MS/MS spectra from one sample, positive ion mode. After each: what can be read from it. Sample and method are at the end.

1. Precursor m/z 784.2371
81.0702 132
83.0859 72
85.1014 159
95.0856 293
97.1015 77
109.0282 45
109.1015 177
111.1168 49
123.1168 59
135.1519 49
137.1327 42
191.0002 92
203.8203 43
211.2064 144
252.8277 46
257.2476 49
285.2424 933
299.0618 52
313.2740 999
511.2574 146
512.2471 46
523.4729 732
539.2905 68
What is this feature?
Small ions: 123.1168 C9H15+, 109.1015 C8H13+, 97.1015 C7H13+, 95.0856 C7H11+, 85.1014 C6H13+, 83.0859 C6H11+, 81.0702 C6H9+. No confident formula. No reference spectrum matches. Eluted at 12.4 min.

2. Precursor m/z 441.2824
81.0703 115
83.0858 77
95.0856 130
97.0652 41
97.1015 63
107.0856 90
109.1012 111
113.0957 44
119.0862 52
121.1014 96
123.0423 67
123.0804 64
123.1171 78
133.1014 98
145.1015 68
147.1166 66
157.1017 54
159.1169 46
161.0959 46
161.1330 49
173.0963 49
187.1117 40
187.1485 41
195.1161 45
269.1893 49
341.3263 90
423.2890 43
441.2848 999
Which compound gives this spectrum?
Best ion formula, uncertain: C22H42NaO7+. Another ion of the same compound would help confirm this. Confidence 0.76. Eluted at 10.9 min.
Peaks:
- 81.0703 = C6H9+
- 83.0858 = C6H11+
- 95.0856 = C7H11+
- 97.0652 = C6H9O+
- 97.1015 = C7H13+
- 107.0856 = C8H11+
- 109.1012 = C8H13+
- 113.0957 = C7H13O+
- 119.0862 = C9H11+
- 121.1014 = C9H13+
- 123.0423 = C5H8NaO2+
- 123.0804 = C8H11O+
- 123.1171 = C9H15+
- 133.1014 = C10H13+
- 145.1015 = C11H13+
- 147.1166 = C11H15+
- 157.1017 = C12H13+
- 159.1169 = C12H15+
- 161.0959 = C11H13O+
- 161.1330 = C12H17+
- 173.0963 = C12H13O+
- 187.1117 = C13H15O+
- 187.1485 = C14H19+
- 195.1161 = C15H15+
- 269.1893 = C19H25O+
- 441.2848 = C22H42NaO7+ precursor

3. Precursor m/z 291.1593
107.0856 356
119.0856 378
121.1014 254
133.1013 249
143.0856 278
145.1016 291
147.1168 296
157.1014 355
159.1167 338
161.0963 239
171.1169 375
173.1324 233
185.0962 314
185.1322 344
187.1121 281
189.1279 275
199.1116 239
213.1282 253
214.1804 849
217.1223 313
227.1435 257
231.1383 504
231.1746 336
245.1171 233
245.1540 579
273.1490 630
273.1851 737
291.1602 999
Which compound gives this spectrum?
Ion formula C17H23O4+; adduct and structure open. Confidence 1.00. Eluted at 7.7 min.
Peaks:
- 107.0856 = C8H11+
- 119.0856 = C9H11+
- 121.1014 = C9H13+
- 133.1013 = C10H13+
- 143.0856 = C11H11+
- 145.1016 = C11H13+
- 147.1168 = C11H15+
- 157.1014 = C12H13+
- 159.1167 = C12H15+
- 161.0963 = C11H13O+
- 171.1169 = C13H15+
- 173.1324 = C13H17+
- 185.0962 = C13H13O+
- 185.1322 = C14H17+
- 187.1121 = C13H15O+
- 189.1279 = C13H17O+
- 199.1116 = C14H15O+
- 213.1282 = C15H17O+
- 217.1223 = C14H17O2+
- 227.1435 = C16H19O+
- 231.1383 = C15H19O2+
- 245.1171 = C15H17O3+
- 245.1540 = C16H21O2+
- 273.1490 = C17H21O3+
- 291.1602 = C17H23O4+ precursor

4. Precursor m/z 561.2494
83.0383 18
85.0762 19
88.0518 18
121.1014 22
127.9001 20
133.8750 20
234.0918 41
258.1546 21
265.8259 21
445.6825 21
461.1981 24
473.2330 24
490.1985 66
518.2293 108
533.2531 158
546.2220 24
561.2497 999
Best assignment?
Small ions: 121.1014 C9H13+, 85.0762 C4H9N2+. Formula candidates: C30H39N2NaO5P+, score 0.18. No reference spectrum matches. Eluted at 11.6 min.

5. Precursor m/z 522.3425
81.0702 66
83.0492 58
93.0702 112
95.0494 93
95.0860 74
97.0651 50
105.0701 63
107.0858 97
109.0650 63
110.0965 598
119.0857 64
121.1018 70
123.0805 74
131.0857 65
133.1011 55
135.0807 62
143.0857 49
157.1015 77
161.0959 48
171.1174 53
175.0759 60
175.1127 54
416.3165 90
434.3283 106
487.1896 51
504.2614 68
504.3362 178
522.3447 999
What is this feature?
Best ion formula, uncertain: C29H48NO7+. Confidence 0.81. Eluted at 7.0 min.
Peaks:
- 81.0702 = C6H9+
- 83.0492 = C5H7O+
- 93.0702 = C7H9+
- 95.0494 = C6H7O+
- 95.0860 = C7H11+
- 97.0651 = C6H9O+
- 105.0701 = C8H9+
- 107.0858 = C8H11+
- 109.0650 = C7H9O+
- 110.0965 = C7H12N+
- 119.0857 = C9H11+
- 121.1018 = C9H13+
- 123.0805 = C8H11O+
- 131.0857 = C10H11+
- 133.1011 = C10H13+
- 135.0807 = C9H11O+
- 143.0857 = C11H11+
- 157.1015 = C12H13+
- 161.0959 = C11H13O+
- 171.1174 = C13H15+
- 175.0759 = C11H11O2+
- 175.1127 = C12H15O+
- 416.3165 = C26H42NO3+
- 522.3447 = C29H48NO7+ precursor

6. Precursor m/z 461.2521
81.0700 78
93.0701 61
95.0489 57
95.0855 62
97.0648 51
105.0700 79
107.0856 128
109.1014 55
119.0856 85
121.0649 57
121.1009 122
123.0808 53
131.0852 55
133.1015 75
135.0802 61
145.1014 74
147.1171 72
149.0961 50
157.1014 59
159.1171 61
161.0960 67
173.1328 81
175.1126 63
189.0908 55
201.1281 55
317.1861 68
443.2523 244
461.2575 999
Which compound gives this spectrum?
Small ions: 173.1328 C13H17+, 159.1171 C12H15+, 157.1014 C12H13+, 149.0961 C10H13O+, 147.1171 C11H15+, 145.1014 C11H13+, 135.0802 C9H11O+, 133.1015 C10H13+, 131.0852 C10H11+, 123.0808 C8H11O+, 121.1009 C9H13+, 121.0649 C8H9O+, 119.0856 C9H11+, 109.1014 C8H13+, 107.0856 C8H11+, 105.0700 C8H9+, 97.0648 C6H9O+, 95.0855 C7H11+, 95.0489 C6H7O+, 93.0701 C7H9+, 81.0700 C6H9+. No confident formula. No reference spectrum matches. Eluted at 8.8 min.

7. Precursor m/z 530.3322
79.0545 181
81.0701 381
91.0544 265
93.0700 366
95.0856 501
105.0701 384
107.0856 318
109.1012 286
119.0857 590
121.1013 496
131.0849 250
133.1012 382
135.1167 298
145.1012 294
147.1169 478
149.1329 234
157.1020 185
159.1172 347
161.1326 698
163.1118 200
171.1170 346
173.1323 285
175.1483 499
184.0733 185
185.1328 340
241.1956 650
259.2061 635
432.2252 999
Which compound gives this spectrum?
Likely formula C27H44O9 ([M+NH4]+, ion C27H48NO9+). Confidence 0.96. Eluted at 9.8 min.
Peaks:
- 79.0545 = C6H7+
- 81.0701 = C6H9+
- 91.0544 = C7H7+
- 93.0700 = C7H9+
- 95.0856 = C7H11+
- 105.0701 = C8H9+
- 107.0856 = C8H11+
- 109.1012 = C8H13+
- 119.0857 = C9H11+
- 121.1013 = C9H13+
- 131.0849 = C10H11+
- 133.1012 = C10H13+
- 135.1167 = C10H15+
- 145.1012 = C11H13+
- 147.1169 = C11H15+
- 149.1329 = C11H17+
- 157.1020 = C12H13+
- 159.1172 = C12H15+
- 161.1326 = C12H17+
- 163.1118 = C11H15O+
- 171.1170 = C13H15+
- 173.1323 = C13H17+
- 175.1483 = C13H19+
- 184.0733 = C9H12O4+•
- 185.1328 = C14H17+
- 241.1956 = C18H25+
- 259.2061 = C18H27O+

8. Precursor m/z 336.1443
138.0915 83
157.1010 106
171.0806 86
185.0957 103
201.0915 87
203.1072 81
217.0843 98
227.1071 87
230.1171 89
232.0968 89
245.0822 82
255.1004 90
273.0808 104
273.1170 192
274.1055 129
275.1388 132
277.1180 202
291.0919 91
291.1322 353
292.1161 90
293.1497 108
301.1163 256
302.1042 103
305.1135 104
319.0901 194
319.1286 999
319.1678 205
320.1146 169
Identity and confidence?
Best ion formula, uncertain: C17H22NO6+. This spectrum alone may not be enough to confirm it. Much of the strong signal is not assigned to this ion. Eluted at 2.8 min.

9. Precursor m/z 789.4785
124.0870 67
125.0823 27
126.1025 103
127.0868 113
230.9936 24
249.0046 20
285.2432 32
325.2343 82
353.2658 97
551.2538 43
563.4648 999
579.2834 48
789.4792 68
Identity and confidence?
Tentatively the lipid SQDG 30:0 (C39H74O12S, [M+Na]+). This scan alone may not settle the call. Confidence 0.50. Eluted at 13.1 min.
Peaks:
- 325.2343 = C17H34NaO4+
- 353.2658 = C19H38NaO4+
- 551.2538 = C25H43O11S+
- 563.4648 = C33H64NaO5+
- 579.2834 = C27H47O11S+
- 789.4792 = C39H74NaO12S+ precursor

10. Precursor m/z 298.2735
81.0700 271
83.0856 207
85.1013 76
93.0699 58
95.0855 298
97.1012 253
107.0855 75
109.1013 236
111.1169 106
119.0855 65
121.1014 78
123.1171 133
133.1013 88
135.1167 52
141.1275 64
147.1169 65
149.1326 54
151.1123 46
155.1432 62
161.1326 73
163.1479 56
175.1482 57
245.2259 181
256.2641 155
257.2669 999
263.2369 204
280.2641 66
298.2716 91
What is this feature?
Best ion formula, uncertain: C18H36NO2+. Confidence 0.89. Eluted at 11.3 min.
Peaks:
- 81.0700 = C6H9+
- 83.0856 = C6H11+
- 85.1013 = C6H13+
- 93.0699 = C7H9+
- 95.0855 = C7H11+
- 97.1012 = C7H13+
- 107.0855 = C8H11+
- 109.1013 = C8H13+
- 111.1169 = C8H15+
- 119.0855 = C9H11+
- 121.1014 = C9H13+
- 123.1171 = C9H15+
- 133.1013 = C10H13+
- 135.1167 = C10H15+
- 141.1275 = C9H17O+
- 147.1169 = C11H15+
- 149.1326 = C11H17+
- 151.1123 = C10H15O+
- 155.1432 = C10H19O+
- 161.1326 = C12H17+
- 163.1479 = C12H19+
- 245.2259 = C18H29+
- 256.2641 = C16H34NO+
- 263.2369 = C18H31O+
- 280.2641 = C18H34NO+
- 298.2716 = C18H36NO2+ precursor

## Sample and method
Instrument: Q Exactive
Study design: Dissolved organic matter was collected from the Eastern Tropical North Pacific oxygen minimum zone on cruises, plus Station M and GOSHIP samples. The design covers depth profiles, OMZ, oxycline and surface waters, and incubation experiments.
Sample metadata: method: C18 reverse phase, Q Exactive, positive ESI; run type: pooled QC
Title: Lab ETNP 2017 and 2018
